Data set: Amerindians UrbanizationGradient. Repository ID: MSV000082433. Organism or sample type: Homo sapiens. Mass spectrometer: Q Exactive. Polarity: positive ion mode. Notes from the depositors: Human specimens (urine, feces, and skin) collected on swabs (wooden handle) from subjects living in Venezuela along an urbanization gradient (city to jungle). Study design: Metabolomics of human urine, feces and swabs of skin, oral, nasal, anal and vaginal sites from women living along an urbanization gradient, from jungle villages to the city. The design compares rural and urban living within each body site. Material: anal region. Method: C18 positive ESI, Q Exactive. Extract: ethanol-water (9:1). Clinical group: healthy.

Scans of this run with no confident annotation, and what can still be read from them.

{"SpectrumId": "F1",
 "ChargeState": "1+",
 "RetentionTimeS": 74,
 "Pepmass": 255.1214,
 "peak_list": [[255.1200, 100, "precursor"], [250.9382, 14], [237.1101, 11, "C11H18NaO4+"], [232.9284, 24], [213.9229, 6], [204.9331, 9], [176.9381, 6], [135.1168, 6, "C10H15+"], [109.0649, 6, "C7H9O+"], [99.0440, 7, "C5H7O2+"], [95.0856, 7, "C7H11+"], [95.0491, 8, "C6H7O+"], [93.0699, 8, "C7H9+"], [84.9599, 11], [83.0855, 7, "C6H11+"], [81.0701, 7, "C6H9+"], [69.0701, 6, "C5H9+"], [57.0704, 9, "C4H9+"]]}
-> Best ion formula, uncertain: C11H20NaO5+. A better scan would help confirm this.

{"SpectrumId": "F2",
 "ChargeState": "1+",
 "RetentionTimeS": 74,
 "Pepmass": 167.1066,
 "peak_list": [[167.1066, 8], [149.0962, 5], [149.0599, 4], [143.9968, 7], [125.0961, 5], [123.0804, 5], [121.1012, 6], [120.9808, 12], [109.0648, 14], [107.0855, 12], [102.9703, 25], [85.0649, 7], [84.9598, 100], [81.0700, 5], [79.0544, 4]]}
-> Likely formula C10H14O2 ([M+H]+, ion C10H15O2+). Much of the strong signal is not assigned to this ion.

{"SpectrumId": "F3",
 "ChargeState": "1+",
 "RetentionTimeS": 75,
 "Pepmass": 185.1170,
 "peak_list": [[167.1068, 39, "C10H15O2+"], [153.0551, 12], [149.0961, 23, "C10H13O+"], [143.9969, 27], [131.0856, 14, "C10H11+"], [125.0960, 24], [125.0598, 24, "C7H9O2+"], [123.0805, 13], [121.1012, 19], [120.9809, 12], [109.0648, 51, "C7H9O+"], [107.0856, 40, "C8H11+"], [102.9703, 23], [95.0856, 14, "C7H11+"], [85.0649, 59, "C5H9O+"], [84.9598, 100], [81.0701, 15, "C6H9+"], [79.0544, 13, "C6H7+"]]}
-> Likely formula C10H16O3 ([M+H]+, ion C10H17O3+).

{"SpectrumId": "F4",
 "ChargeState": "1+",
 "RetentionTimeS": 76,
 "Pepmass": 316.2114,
 "peak_list": [[316.2120, 100, "precursor"], [216.1233, 93, "C10H18NO4+"], [187.1115, 8, "C13H15O+"], [176.0915, 24, "C7H14NO4+"], [165.0549, 5, "C9H9O3+"], [159.0652, 22, "C7H11O4+"], [123.1169, 4, "C9H15+"], [115.0387, 8, "C5H7O3+"], [102.0914, 23, "C5H12NO+"], [99.0438, 5, "C5H7O2+"], [87.0442, 12, "C4H7O2+"], [85.0651, 5, "C5H9O+"], [81.0702, 4, "C6H9+"], [57.0703, 4, "C4H9+"]]}
-> Tentatively COC(=O)CCC(=O)OCCN1C(C)(C)CC(O)CC1(C)C (C16H29NO5, [M+H]+).
Ranked candidates for C16H29NO5 [M+H]+: COC(=O)CCC(=O)OCCN1C(C)(C)CC(O)CC1(C)C 62%; C=C(CC(=O)OC)OOCCN1C(C)(C)CC(O)CC1(C)C 6%; COC(=O)CCC(=O)OCCN1C(C)(C)CCC(O)C1(C)C 3%; none of these 29%

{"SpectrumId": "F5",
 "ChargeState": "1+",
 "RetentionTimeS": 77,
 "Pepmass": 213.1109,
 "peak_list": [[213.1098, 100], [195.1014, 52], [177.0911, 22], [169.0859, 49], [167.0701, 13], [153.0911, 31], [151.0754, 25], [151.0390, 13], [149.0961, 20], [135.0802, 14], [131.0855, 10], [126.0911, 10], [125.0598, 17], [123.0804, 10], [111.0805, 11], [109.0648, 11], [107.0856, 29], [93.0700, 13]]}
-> Mass differences fit H2O to 195.1014, 2 H2O to 177.0911, C2H4O2 to 153.0911, CH2O2 + H2O to 149.0961. Fragments with one fitting formula: 125.0598 C7H9O2+, 111.0805 C7H11O+, 107.0856 C8H11+, 93.0700 C7H9+. No confident formula. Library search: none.

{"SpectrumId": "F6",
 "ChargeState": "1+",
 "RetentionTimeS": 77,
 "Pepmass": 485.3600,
 "peak_list": [[485.3579, 82, "precursor"], [302.1935, 8], [283.1512, 41], [225.1107, 36], [202.1066, 6, "C9H16NO4+"], [184.1701, 42, "C11H22NO+"], [146.9659, 4], [140.0680, 25], [123.1166, 5, "C9H15+"], [102.0914, 100, "C5H12NO+"], [84.0810, 5, "C5H10N+"]]}
-> [M+H]+ of C26H48N2O6; a weak lead is CC1(C)CC(OC(=O)CCC(=O)OC2CC(C)(C)N(CCO)C(C)(C)C2)CC(C)(C)N1CCO or something close to it.
Ranked candidates for C26H48N2O6 [M+H]+: CC1(C)CC(OC(=O)CCC(=O)OC2CC(C)(C)N(CCO)C(C)(C)C2)CC(C)(C)N1CCO 39%; CCON1C(C)(C)CC(OC(=O)CCC(=O)OC2CC(C)(C)N(OCC)C(C)(C)C2)CC1(C)C 6%; none of these 55%

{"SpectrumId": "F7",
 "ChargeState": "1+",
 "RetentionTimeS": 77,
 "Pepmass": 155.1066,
 "peak_list": [[155.1066, 88, "precursor"], [137.0960, 24, "C9H13O+"], [137.0597, 39], [131.9742, 49], [127.0753, 27, "C7H11O2+"], [113.9637, 92], [111.0440, 69, "C6H7O2+"], [109.1012, 38, "C8H13+"], [109.0648, 71, "C7H9O+"], [99.0441, 58, "C5H7O2+"], [97.0648, 100, "C6H9O+"], [95.0855, 63, "C7H11+"], [95.0491, 81, "C6H7O+"], [85.0649, 22, "C5H9O+"], [81.0701, 83, "C6H9+"], [72.9374, 48], [71.0495, 26, "C4H7O+"], [67.0546, 78, "C5H7+"]]}
-> Likely formula C9H14O2 ([M+H]+, ion C9H15O2+).

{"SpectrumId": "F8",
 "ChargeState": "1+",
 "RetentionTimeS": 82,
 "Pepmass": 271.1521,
 "peak_list": [[271.1512, 100, "precursor"], [247.0485, 15], [229.0389, 22], [201.0439, 11], [153.0907, 9, "C9H13O2+"], [125.0598, 9, "C7H9O2+"], [121.1012, 6], [109.1012, 12, "C8H13+"], [109.0647, 13, "C7H9O+"], [99.0440, 11, "C5H7O2+"], [97.1012, 8, "C7H13+"], [95.0857, 19, "C7H11+"], [84.9598, 15], [83.0859, 6, "C6H11+"], [81.0701, 15, "C6H9+"], [69.0703, 17, "C5H9+"], [67.0547, 11, "C5H7+"], [57.0704, 6, "C4H9+"]]}
-> Best ion formula, uncertain: C12H24NaO5+.

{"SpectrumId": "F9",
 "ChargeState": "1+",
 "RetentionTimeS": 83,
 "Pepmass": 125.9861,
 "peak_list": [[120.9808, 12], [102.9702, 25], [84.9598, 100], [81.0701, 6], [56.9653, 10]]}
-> Likely calcium adduct ion: CaC3H4NO2+.

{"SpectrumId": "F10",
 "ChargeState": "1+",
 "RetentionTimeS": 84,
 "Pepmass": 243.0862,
 "peak_list": [[225.0758, 17, "C11H13O5+"], [207.1380, 21], [207.0656, 22, "C11H11O4+"], [193.0495, 28, "C10H9O4+"], [181.0496, 60, "C9H9O4+"], [165.0547, 18, "C9H9O3+"], [155.0703, 100, "C8H11O3+"], [153.0912, 18, "C9H13O2+"], [149.0962, 27], [140.0468, 59, "C7H8O3+•"], [137.0597, 17, "C8H9O2+"], [123.1168, 17], [123.0804, 16], [123.0440, 16, "C7H7O2+"], [109.0648, 25, "C7H9O+"], [102.0914, 41], [99.0441, 19, "C5H7O2+"], [95.0491, 56, "C6H7O+"]]}
-> Tentatively 2,3-dihydroxy-1-(4-hydroxy-3,5-dimethoxyphenyl)propan-1-one, COc1cc(C(=O)C(O)CO)cc(OC)c1O (C11H14O6, [M+H]+).
Ranked candidates for C11H14O6 [M+H]+: 2,3-dihydroxy-1-(4-hydroxy-3,5-dimethoxyphenyl)propan-1-one, COc1cc(C(=O)C(O)CO)cc(OC)c1O 60%; methyl 2-hydroxy-2-(4-hydroxy-3,5-dimethoxyphenyl)acetate, COC(=O)C(O)c1cc(OC)c(O)c(OC)c1 3%; none of these 37%

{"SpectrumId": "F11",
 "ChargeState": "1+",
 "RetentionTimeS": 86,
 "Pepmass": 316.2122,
 "peak_list": [[316.2118, 100, "precursor"], [217.1261, 4], [216.1232, 82, "C10H18NO4+"], [176.0921, 19, "C7H14NO4+"], [165.0549, 6, "C9H9O3+"], [159.0653, 19, "C7H11O4+"], [123.1167, 14, "C9H15+"], [115.0387, 7, "C5H7O3+"], [102.0913, 43, "C5H12NO+"], [99.0440, 6, "C5H7O2+"], [87.0442, 5, "C4H7O2+"], [85.0649, 7, "C5H9O+"], [84.0810, 6, "C5H10N+"], [81.0701, 7, "C6H9+"], [57.0703, 5, "C4H9+"]]}
-> Tentatively COC(=O)CCC(=O)OCCN1C(C)(C)CC(O)CC1(C)C (C16H29NO5, [M+H]+).
Ranked candidates for C16H29NO5 [M+H]+: COC(=O)CCC(=O)OCCN1C(C)(C)CC(O)CC1(C)C 63%; C=C(CC(=O)OC)OOCCN1C(C)(C)CC(O)CC1(C)C 6%; COC(=O)CCC(=O)OCCN1C(C)(C)CCC(O)C1(C)C 3%; none of these 28%

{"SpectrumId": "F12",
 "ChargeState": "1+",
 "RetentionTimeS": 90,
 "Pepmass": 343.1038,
 "peak_list": [[325.0916, 6, "C15H17O8+"], [181.0495, 100, "C9H9O4+"], [155.0709, 4, "C8H11O3+"], [140.0468, 7], [109.0283, 5, "C6H5O2+"], [85.0284, 4, "C4H5O2+"], [81.0338, 9, "C5H5O+"]]}
-> [M+H-H2O]+ of C15H20O10; a weak lead is COc1cc(C(=O)OCC2OC(O)C(O)C(O)C2O)cc(OC)c1O or something close to it. Class: Tannins.
Ranked candidates for C15H20O10 [M+H-H2O]+: COc1cc(C(=O)OCC2OC(O)C(O)C(O)C2O)cc(OC)c1O 59%; Benzoic acid + 1O, 2MeO, O-Hex, COc1cc(C(=O)OC2OC(CO)C(O)C(O)C2O)cc(OC)c1O 5%; none of these 36%

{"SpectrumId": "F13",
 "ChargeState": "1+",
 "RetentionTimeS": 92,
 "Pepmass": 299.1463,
 "peak_list": [[299.1458, 100, "precursor"], [283.1745, 8], [281.1347, 15, "C13H22NaO5+"], [251.1253, 11, "C12H20NaO4+"], [177.1121, 3, "C8H17O4+"], [141.1273, 3, "C9H17O+"], [133.0859, 12], [109.1012, 3, "C8H13+"], [99.0443, 2, "C5H7O2+"], [97.1012, 3, "C7H13+"], [95.0856, 3, "C7H11+"], [89.0598, 20, "C4H9O2+"], [83.0856, 3, "C6H11+"], [81.0701, 4, "C6H9+"], [71.0858, 4, "C5H11+"], [69.0702, 2, "C5H9+"], [67.0546, 2, "C5H7+"], [57.0704, 3, "C4H9+"]]}
-> Likely formula C13H24O6 ([M+Na]+, ion C13H24NaO6+).

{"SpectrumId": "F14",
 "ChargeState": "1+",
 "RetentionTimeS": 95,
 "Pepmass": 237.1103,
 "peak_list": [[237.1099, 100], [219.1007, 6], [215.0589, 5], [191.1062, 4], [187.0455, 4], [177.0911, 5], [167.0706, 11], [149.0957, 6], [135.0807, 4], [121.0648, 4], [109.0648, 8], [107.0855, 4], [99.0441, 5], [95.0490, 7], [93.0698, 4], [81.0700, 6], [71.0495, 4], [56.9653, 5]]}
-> Mass differences fit H2O to 219.1007, CH2O2 to 191.1062. Fragments with one fitting formula: 121.0648 C8H9O+, 109.0648 C7H9O+, 107.0855 C8H11+, 93.0698 C7H9+, 81.0700 C6H9+, 71.0495 C4H7O+. No confident formula. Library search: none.

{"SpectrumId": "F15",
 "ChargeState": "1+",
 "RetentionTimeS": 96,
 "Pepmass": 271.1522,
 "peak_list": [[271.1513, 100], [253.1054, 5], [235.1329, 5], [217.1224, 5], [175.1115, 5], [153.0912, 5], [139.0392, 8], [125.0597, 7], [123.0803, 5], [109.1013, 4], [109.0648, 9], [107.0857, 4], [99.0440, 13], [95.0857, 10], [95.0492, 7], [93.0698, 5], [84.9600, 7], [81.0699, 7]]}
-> Fragments with one fitting formula: 109.1013 C8H13+, 109.0648 C7H9O+, 107.0857 C8H11+, 95.0857 C7H11+, 95.0492 C6H7O+, 93.0698 C7H9+, 81.0699 C6H9+. Candidate ion formulas, none certain: C14H23O5+ (90% of fragment height). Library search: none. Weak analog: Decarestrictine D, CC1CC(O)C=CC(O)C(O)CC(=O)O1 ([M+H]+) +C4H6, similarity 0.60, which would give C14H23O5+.

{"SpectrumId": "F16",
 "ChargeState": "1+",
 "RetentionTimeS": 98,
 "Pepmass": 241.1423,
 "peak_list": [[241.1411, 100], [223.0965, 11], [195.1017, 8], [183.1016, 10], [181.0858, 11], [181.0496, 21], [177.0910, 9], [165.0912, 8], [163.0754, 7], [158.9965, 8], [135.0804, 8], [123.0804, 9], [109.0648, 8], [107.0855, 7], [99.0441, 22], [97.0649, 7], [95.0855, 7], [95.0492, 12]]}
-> Mass differences fit C2H6O to 195.1017, C6H10O4 to 95.0855. Fragments with one fitting formula: 107.0855 C8H11+, 99.0441 C5H7O2+, 97.0649 C6H9O+, 95.0855 C7H11+. No confident formula. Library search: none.

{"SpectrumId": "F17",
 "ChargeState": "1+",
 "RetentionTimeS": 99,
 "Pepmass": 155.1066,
 "peak_list": [[155.1066, 47, "precursor"], [137.0960, 19, "C9H13O+"], [131.9742, 50], [127.0389, 25], [113.9637, 100], [109.1012, 31, "C8H13+"], [109.0648, 26, "C7H9O+"], [99.0441, 40, "C5H7O2+"], [97.0648, 51, "C6H9O+"], [95.0855, 46, "C7H11+"], [95.0492, 73, "C6H7O+"], [90.9477, 22], [86.0601, 22], [81.0701, 24, "C6H9+"], [72.9374, 57], [71.0495, 24, "C4H7O+"], [67.0546, 30, "C5H7+"], [58.0656, 80]]}
-> Likely formula C9H14O2 ([M+H]+, ion C9H15O2+).

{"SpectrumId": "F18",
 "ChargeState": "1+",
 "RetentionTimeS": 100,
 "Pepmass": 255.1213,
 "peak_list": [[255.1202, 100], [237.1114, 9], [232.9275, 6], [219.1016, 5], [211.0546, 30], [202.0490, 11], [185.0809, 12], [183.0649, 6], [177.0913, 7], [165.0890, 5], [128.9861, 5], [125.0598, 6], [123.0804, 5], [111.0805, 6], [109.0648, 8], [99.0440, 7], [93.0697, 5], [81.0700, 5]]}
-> Mass differences fit H2O to 237.1114, 2 H2O to 219.1016, C6H10O4 to 109.0648, C6H10O5 to 93.0697. Fragments with one fitting formula: 125.0598 C7H9O2+, 111.0805 C7H11O+, 93.0697 C7H9+, 81.0700 C6H9+. No confident formula. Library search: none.

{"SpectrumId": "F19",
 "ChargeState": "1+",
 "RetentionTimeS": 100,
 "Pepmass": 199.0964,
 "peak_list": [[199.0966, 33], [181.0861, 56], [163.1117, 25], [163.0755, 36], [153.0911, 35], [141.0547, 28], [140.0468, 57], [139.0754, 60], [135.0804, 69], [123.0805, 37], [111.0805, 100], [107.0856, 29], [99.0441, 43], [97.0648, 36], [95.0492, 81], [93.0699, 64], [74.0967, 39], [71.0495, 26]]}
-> Mass differences fit H2O to 181.0861, 2 H2O to 163.0755, CH2O2 to 153.0911, C2H4O2 to 139.0754. Fragments with one fitting formula: 141.0547 C7H9O3+, 107.0856 C8H11+, 99.0441 C5H7O2+, 97.0648 C6H9O+, 95.0492 C6H7O+, 93.0699 C7H9+, 71.0495 C4H7O+. No confident formula. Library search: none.

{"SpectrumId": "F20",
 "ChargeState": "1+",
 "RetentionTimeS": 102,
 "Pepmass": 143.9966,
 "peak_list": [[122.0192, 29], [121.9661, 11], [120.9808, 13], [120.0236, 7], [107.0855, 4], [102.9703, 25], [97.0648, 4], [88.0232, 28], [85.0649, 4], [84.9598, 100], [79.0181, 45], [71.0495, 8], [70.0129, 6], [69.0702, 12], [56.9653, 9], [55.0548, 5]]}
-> Fragments with one fitting formula: 79.0181 C5H3O+. No confident formula. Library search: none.

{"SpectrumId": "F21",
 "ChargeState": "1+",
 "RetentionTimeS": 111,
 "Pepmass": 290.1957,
 "peak_list": [[255.1222, 77], [237.1125, 100], [227.1276, 53, "C12H19O4+"], [209.1173, 60, "C12H17O3+"], [195.1013, 70, "C11H15O3+"], [191.1071, 36, "C12H15O2+"], [167.0702, 30], [153.0910, 38, "C9H13O2+"], [151.0749, 38, "C9H11O2+"], [149.0961, 36, "C10H13O+"], [139.0390, 71, "C7H7O3+"], [129.0547, 33, "C6H9O3+"], [123.0806, 42], [123.0440, 51, "C7H7O2+"], [109.0649, 31, "C7H9O+"], [107.0854, 31, "C8H11+"], [99.0439, 52, "C5H7O2+"], [95.0492, 37, "C6H7O+"]]}
-> Best ion formula, uncertain: C14H28NO5+. A better scan would help confirm this.

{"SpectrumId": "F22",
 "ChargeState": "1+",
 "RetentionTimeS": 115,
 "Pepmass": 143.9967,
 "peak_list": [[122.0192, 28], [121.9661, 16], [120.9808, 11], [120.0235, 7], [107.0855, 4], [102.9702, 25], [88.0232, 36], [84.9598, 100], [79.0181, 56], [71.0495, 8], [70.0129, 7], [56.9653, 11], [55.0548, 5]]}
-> Reads as inorganic or metal-containing ion. A better scan would help confirm this.

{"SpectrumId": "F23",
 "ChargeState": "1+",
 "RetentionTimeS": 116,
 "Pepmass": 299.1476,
 "peak_list": [[299.1466, 100, "precursor"], [281.1361, 20, "C13H22NaO5+"], [181.0861, 10, "C10H13O3+"], [165.0908, 8, "C10H13O2+"], [141.1275, 9, "C9H17O+"], [123.1167, 10, "C9H15+"], [123.0418, 12, "C5H8NaO2+"], [109.0649, 13, "C7H9O+"], [107.0854, 9, "C8H11+"], [99.0441, 24, "C5H7O2+"], [97.1013, 9, "C7H13+"], [95.0856, 13, "C7H11+"], [95.0492, 14, "C6H7O+"], [83.0856, 9, "C6H11+"], [81.0700, 17, "C6H9+"], [71.0859, 13, "C5H11+"], [69.0703, 9, "C5H9+"], [57.0704, 11, "C4H9+"]]}
-> Likely formula C13H24O6 ([M+Na]+, ion C13H24NaO6+). A better scan would help confirm this.

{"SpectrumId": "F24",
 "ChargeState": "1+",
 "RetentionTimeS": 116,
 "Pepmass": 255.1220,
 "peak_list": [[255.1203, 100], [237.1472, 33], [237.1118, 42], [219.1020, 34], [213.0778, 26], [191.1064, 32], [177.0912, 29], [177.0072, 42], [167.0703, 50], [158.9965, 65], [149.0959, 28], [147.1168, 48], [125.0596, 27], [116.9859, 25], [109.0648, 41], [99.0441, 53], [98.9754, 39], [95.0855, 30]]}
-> Mass differences fit H2O to 237.1118, 2 H2O to 219.1020, CH2O2 + H2O to 191.1064, C6H10O4 to 109.0648. Fragments with one fitting formula: 147.1168 C11H15+, 109.0648 C7H9O+, 99.0441 C5H7O2+, 95.0855 C7H11+. No confident formula. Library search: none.

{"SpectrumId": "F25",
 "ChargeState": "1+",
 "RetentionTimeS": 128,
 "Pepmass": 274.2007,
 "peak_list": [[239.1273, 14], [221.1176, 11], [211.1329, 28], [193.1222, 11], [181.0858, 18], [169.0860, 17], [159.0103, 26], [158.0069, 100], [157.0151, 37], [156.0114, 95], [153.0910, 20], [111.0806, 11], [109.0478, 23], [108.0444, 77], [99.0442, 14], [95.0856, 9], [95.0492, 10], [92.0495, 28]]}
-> Best ion formula, uncertain: C14H28NO4+. A better scan would help confirm this. Much of the strong signal is not assigned to this ion.
